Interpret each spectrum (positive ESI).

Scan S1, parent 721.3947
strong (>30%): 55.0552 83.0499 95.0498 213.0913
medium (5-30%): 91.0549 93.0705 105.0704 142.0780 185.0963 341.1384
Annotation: Small ions: 105.0704 C8H9+, 95.0498 C6H7O+, 93.0705 C7H9+, 91.0549 C7H7+, 83.0499 C5H7O+. Often a marker: 91.0549 (benzyl or tropylium); isomers are possible. Energy setting: 27.5.

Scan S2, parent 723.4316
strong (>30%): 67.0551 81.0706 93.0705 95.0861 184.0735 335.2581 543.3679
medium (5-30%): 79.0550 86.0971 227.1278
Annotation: Mass differences fit C6H12O6 to 543.3679. Small ions: 95.0861 C7H11+, 93.0705 C7H9+, 86.0971 C5H12N+, 79.0550 C6H7+. Energy setting: 27.5.

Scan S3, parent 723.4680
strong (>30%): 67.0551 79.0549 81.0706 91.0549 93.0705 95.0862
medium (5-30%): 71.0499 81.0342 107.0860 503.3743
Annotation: Best ion formula, uncertain: C40H67O11+. Estimated probability 0.56. Energy setting: 27.5.
Peaks: 67.0551: C5H7+; 71.0499: C4H7O+; 79.0549: C6H7+; 81.0342: C5H5O+; 81.0706: C6H9+; 91.0549: C7H7+; 93.0705: C7H9+; 95.0862: C7H11+; 107.0860: C8H11+; 503.3743: C31H51O5+

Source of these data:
Organism listed for the study: Helianthus annuus
Mass spectrometer: Q Exactive
Data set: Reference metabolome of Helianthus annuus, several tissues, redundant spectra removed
